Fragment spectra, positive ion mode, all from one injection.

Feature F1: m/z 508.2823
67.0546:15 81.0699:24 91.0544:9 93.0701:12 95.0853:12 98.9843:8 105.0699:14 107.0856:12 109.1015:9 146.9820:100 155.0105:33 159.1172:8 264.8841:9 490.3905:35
The ion is C27H43NO6P+. Another ion of the same compound would help confirm this. Some main peaks are unassigned, so the spectrum may be mixed. Retention 358 s.

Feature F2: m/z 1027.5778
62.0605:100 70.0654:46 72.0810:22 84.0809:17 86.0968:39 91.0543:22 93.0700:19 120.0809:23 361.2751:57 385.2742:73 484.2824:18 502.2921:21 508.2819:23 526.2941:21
Low-mass fragments fit 120.0809 C8H10N+, 93.0700 C7H9+, 91.0543 C7H7+, 86.0968 C5H12N+, 84.0809 C5H10N+, 72.0810 C4H10N+, 70.0654 C4H8N+, 62.0605 C2H8NO+. Possible markers: 120.0809 (phenylalanine immonium), 91.0543 (benzyl or tropylium), 84.0809 (lysine or pipecolate immonium). No formula scored well. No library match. Retention 359 s.

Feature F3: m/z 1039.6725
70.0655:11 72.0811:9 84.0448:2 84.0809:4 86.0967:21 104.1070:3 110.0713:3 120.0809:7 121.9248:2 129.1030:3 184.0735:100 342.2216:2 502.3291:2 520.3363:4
Ion formula probably C52H101N2O14P2+. Likely class: Glycerophospholipids. Confidence 0.75. Retention 359 s.
Peak formulas, by exact mass: m/z 70.0655 C4H8N+; m/z 72.0811 C4H10N+; m/z 86.0967 C5H12N+; m/z 120.0809 C8H10N+; m/z 184.0735 C5H15NO4P+

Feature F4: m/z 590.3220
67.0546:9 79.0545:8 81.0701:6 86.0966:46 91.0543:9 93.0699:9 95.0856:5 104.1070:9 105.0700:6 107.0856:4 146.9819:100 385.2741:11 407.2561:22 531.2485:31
Tentatively the lipid LPC 22:6 (C30H50NO7P, [M+Na]+). Confidence 0.60. Retention 359 s.
Peak formulas, by exact mass: m/z 67.0546 C5H7+; m/z 79.0545 C6H7+; m/z 81.0701 C6H9+; m/z 86.0966 C5H12N+; m/z 91.0543 C7H7+; m/z 93.0699 C7H9+; m/z 95.0856 C7H11+; m/z 104.1070 C5H14NO+; m/z 105.0700 C8H9+; m/z 107.0856 C8H11+; m/z 146.9819 C2H5NaO4P+; m/z 385.2741 C25H37O3+; m/z 531.2485 C27H41NaO7P+ loss of C3H9N

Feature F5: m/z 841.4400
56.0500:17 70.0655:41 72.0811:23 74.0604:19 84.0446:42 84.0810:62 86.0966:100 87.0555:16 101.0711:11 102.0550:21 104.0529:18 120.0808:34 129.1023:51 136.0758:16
Low-mass fragments fit 136.0758 C8H10NO+, 129.1023 C6H13N2O+, 120.0808 C8H10N+, 102.0550 C4H8NO2+, 101.0711 C4H9N2O+, 87.0555 C3H7N2O+, 86.0966 C5H12N+, 84.0810 C5H10N+, 84.0446 C4H6NO+, 74.0604 C3H8NO+, 72.0811 C4H10N+, 70.0655 C4H8N+, 56.0500 C3H6N+. Possible markers: 136.0758 (tyrosine immonium), 120.0808 (phenylalanine immonium), 86.0966 (leucine or isoleucine immonium). No formula scored well. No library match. Retention 361 s.

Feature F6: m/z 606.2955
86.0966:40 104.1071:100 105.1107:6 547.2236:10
Neutral losses: C3H9N to 547.2236. Low-mass fragments fit 104.1071 C5H14NO+, 86.0966 C5H12N+. Possible markers: 104.1071 (choline), 86.0966 (leucine or isoleucine immonium). No formula scored well. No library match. Retention 362 s.

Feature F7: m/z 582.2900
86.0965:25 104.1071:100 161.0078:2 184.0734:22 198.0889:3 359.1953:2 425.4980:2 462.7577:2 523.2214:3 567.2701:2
Low-mass fragments fit 104.1071 C5H14NO+, 86.0965 C5H12N+. Possible markers: 104.1071 (choline). Formula candidates: C29H44NO11+ 0.34. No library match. Retention 362 s.

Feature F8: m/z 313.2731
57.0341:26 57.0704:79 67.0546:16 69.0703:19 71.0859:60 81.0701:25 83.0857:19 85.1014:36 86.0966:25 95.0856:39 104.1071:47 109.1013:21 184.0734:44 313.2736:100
Low-mass fragments fit 109.1013 C8H13+, 104.1071 C5H14NO+, 95.0856 C7H11+, 86.0966 C5H12N+, 85.1014 C6H13+, 83.0857 C6H11+, 81.0701 C6H9+, 71.0859 C5H11+, 69.0703 C5H9+, 67.0546 C5H7+, 57.0704 C4H9+, 57.0341 C3H5O+. Possible markers: 104.1071 (choline). No formula scored well. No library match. Retention 362 s.

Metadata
Species: Mus musculus
Mass spectrometer: Q Exactive
Material: liver
Extract: methanol-water (1:1)
Method: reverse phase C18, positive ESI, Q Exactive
Data set: ABX 3D Mouse Plates 1-16
